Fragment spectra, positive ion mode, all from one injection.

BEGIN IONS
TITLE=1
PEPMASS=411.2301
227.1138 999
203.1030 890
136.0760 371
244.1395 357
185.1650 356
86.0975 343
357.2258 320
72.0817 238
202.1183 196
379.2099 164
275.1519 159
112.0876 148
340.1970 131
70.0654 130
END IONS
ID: Small ions: 136.0760 C8H10NO+, 70.0654 C4H8N+. Formula: undetermined. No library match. Elutes at 2.9 min.

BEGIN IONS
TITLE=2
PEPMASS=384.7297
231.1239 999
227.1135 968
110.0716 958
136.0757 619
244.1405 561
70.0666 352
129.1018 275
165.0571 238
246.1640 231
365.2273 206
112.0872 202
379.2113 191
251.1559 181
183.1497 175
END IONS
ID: Small ions: 112.0872 C5H10N3+, 110.0716 C5H8N3+. Formula: undetermined. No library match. Elutes at 2.9 min.

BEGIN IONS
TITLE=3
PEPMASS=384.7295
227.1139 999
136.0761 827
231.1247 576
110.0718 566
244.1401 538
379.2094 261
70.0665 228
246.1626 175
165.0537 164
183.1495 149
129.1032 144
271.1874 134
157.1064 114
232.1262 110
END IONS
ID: Small ions: 136.0761 C8H10NO+. Formula: undetermined. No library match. Elutes at 3.0 min.

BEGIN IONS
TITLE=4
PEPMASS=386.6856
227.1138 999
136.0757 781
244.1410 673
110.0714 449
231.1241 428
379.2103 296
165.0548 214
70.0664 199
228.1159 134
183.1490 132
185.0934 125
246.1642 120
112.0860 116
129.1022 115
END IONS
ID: Small ions: 129.1022 C6H13N2O+, 110.0714 C5H8N3+. Formula: undetermined. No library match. Elutes at 3.0 min.

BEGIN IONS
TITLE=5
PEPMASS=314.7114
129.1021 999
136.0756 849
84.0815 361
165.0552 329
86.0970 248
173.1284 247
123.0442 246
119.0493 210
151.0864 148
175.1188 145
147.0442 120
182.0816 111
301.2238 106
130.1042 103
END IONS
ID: Small ions: 86.0970 C5H12N+, 84.0815 C5H10N+. Formula: undetermined. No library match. Elutes at 3.0 min.

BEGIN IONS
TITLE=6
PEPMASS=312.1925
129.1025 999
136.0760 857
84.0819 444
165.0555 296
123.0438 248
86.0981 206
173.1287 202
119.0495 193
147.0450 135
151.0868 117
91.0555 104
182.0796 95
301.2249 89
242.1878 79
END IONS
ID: Fragments: 173.1287 C8H17N2O2+, 165.0555 C9H9O3+, 136.0760 C8H10NO+, 129.1025 C6H13N2O+, 123.0438 C7H7O2+, 119.0495 C8H7O+. Best ion formula, uncertain: C15H26N3O4+. Class: Carboxylic acids and derivatives. (p = 0.65). Elutes at 3.0 min.
Possible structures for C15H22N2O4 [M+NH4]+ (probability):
2-(6-aminohexanoylamino)-3-(4-hydroxyphenyl)propanoic acid, NCCCCCC(=O)NC(Cc1ccc(O)cc1)C(=O)O (0.08)
Ile-Tyr, CCC(C)C(N)C(=O)NC(Cc1ccc(O)cc1)C(=O)O (0.04)
H-Leu-Tyr-OH, CC(C)CC(N)C(=O)NC(Cc1ccc(O)cc1)C(=O)O (0.04)
other (0.84)

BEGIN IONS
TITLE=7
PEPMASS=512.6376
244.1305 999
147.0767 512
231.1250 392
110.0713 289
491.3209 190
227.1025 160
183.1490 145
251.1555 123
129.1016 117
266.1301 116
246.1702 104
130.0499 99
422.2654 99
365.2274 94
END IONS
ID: Small ions: 147.0767 C5H11N2O3+, 130.0499 C5H8NO3+, 110.0713 C5H8N3+. Formula: undetermined. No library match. Elutes at 3.1 min.

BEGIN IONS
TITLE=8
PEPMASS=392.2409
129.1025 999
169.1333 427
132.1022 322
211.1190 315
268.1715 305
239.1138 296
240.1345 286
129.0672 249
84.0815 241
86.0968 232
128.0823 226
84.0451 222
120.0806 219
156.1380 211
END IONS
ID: Small ions: 132.1022 C6H14NO2+, 129.1025 C6H13N2O+, 84.0815 C5H10N+. Formula: undetermined. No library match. Elutes at 3.1 min.

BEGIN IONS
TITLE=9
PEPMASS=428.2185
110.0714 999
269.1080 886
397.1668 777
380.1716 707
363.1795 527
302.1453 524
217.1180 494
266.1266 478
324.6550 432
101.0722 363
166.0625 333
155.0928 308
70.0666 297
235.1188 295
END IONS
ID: Small ions: 155.0928 C6H11N4O+, 110.0714 C5H8N3+. Formula: undetermined. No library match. Elutes at 3.1 min.

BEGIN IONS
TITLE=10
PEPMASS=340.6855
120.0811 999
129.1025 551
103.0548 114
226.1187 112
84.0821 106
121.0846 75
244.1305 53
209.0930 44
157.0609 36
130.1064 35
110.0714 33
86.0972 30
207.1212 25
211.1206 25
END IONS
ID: Small ions: 129.1025 C6H13N2O+, 120.0811 C8H10N+, 103.0548 C8H7+. Formula: undetermined. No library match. Elutes at 3.2 min.

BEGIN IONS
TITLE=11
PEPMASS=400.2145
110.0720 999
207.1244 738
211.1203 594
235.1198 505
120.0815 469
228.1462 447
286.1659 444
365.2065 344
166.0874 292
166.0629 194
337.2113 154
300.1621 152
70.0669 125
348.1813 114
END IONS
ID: Small ions: 120.0815 C8H10N+. Formula: undetermined. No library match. Elutes at 3.2 min.

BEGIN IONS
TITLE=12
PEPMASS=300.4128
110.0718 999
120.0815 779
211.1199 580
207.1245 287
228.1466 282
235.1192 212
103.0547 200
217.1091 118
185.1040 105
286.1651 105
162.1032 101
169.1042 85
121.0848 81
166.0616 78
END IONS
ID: Formula: undetermined. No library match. Elutes at 3.2 min.

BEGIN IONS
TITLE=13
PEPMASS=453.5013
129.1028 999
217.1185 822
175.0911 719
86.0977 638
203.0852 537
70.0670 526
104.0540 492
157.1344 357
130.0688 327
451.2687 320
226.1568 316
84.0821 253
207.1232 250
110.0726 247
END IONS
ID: Small ions: 157.1344 C8H17N2O+, 129.1028 C6H13N2O+. Formula: undetermined. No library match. Elutes at 3.2 min.

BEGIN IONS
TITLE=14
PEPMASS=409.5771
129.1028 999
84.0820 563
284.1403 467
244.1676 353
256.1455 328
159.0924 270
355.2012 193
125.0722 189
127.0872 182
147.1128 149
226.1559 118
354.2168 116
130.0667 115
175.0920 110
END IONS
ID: Small ions: 159.0924 C10H11N2+, 129.1028 C6H13N2O+, 127.0872 C6H11N2O+. Formula: undetermined. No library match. Elutes at 3.2 min.

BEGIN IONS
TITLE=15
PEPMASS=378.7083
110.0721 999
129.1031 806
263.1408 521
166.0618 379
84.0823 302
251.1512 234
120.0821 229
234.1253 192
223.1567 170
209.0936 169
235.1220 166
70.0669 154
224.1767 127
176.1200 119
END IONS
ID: Small ions: 129.1031 C6H13N2O+. Formula: undetermined. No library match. Elutes at 3.2 min.

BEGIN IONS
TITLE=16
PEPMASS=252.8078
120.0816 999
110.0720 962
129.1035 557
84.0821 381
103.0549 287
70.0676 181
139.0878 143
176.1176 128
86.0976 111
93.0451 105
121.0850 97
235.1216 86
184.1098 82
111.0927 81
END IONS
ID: Formula: undetermined. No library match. Elutes at 3.2 min.

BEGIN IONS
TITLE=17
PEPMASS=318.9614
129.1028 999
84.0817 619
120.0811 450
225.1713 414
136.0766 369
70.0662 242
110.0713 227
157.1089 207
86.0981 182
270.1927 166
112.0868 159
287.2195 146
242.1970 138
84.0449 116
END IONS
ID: Small ions: 112.0868 C5H10N3+, 110.0713 C5H8N3+, 84.0449 C4H6NO+. Formula: undetermined. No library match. Elutes at 3.3 min.

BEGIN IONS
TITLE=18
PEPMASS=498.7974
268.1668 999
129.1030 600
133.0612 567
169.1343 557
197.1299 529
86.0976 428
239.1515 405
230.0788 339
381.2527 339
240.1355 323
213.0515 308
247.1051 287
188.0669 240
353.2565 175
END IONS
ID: Small ions: 169.1343 C9H17N2O+, 129.1030 C6H13N2O+. Formula: undetermined. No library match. Elutes at 3.3 min.

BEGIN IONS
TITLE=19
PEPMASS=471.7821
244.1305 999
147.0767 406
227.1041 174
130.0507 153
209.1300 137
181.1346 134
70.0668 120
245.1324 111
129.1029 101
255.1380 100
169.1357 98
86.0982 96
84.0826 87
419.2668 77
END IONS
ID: Small ions: 147.0767 C5H11N2O3+, 130.0507 C5H8NO3+, 129.1029 C6H13N2O+. Formula: undetermined. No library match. Elutes at 3.4 min.

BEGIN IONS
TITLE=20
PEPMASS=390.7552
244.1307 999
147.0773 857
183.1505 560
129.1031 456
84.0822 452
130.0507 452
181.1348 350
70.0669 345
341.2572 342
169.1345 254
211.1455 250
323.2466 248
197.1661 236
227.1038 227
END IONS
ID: Small ions: 169.1345 C9H17N2O+, 130.0507 C5H8NO3+, 129.1031 C6H13N2O+. Formula: undetermined. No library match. Elutes at 3.4 min.

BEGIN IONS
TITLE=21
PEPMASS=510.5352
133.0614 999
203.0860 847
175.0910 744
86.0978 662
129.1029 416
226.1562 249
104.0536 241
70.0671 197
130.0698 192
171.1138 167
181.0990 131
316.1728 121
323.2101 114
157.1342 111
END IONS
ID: Small ions: 157.1342 C8H17N2O+, 129.1029 C6H13N2O+. Formula: undetermined. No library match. Elutes at 3.4 min.

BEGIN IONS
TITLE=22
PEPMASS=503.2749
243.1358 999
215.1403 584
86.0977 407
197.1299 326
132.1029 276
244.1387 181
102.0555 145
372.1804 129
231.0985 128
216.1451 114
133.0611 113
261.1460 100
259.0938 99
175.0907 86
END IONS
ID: Small ions: 132.1029 C6H14NO2+, 102.0555 C4H8NO2+. Formula: undetermined. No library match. Elutes at 3.5 min.

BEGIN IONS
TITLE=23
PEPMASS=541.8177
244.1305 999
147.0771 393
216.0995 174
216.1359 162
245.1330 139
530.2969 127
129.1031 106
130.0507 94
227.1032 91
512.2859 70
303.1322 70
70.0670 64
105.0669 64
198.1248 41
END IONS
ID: Small ions: 147.0771 C5H11N2O3+, 130.0507 C5H8NO3+, 129.1031 C6H13N2O+. Formula: undetermined. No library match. Elutes at 3.5 min.

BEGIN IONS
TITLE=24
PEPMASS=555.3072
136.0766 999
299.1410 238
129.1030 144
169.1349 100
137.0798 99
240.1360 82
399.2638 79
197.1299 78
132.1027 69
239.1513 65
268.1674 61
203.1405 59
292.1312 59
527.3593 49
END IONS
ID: Small ions: 136.0766 C8H10NO+, 132.1027 C6H14NO2+, 129.1030 C6H13N2O+. Candidate ion formulas, none certain: C26H48N2NaO7S+ (score 0.08, explains 83%). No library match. Elutes at 3.5 min.

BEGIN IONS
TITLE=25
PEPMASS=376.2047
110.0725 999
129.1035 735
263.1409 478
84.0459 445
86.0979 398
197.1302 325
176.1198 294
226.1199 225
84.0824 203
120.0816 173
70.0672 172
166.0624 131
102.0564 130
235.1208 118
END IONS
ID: Small ions: 120.0816 C8H10N+. Formula: undetermined. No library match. Elutes at 3.7 min.

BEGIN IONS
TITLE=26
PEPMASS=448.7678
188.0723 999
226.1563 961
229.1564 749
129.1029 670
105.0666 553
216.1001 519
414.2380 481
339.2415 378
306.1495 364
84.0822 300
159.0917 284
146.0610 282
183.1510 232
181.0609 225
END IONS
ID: Small ions: 159.0917 C10H11N2+, 129.1029 C6H13N2O+, 105.0666 C3H9N2O2+. Formula: undetermined. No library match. Elutes at 3.7 min.

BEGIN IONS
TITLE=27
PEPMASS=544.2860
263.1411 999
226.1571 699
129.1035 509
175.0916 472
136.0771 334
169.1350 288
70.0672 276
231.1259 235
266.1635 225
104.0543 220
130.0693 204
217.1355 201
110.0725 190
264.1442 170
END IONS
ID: Formula: undetermined. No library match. Elutes at 3.9 min.

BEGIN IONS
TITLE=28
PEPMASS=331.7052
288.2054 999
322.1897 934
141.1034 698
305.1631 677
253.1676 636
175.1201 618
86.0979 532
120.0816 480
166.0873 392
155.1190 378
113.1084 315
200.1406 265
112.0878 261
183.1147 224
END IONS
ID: Small ions: 120.0816 C8H10N+. Formula: undetermined. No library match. Elutes at 3.9 min.

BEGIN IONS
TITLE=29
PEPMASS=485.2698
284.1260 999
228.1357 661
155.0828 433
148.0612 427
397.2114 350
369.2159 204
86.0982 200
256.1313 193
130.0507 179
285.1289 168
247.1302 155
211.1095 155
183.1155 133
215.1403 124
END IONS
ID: Small ions: 130.0507 C5H8NO3+. Formula: undetermined. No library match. Elutes at 4.0 min.

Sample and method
Source given for the study: food metagenome
Instrument: maXis
Study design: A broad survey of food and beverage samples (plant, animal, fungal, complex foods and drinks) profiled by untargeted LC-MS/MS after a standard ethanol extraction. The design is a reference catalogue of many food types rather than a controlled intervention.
This injection: material: Sour_cream; setting: solid material, frozen; method: C18 reverse phase UHPLC, ESI positive, Bruker maXis impact HD; extract: ethanol-water (19:1)
Project: GFOP - Food - Beverage - Data set 1
Keywords: GFOP, Food, Beverage, FoodOmics, untargeted metabolomics
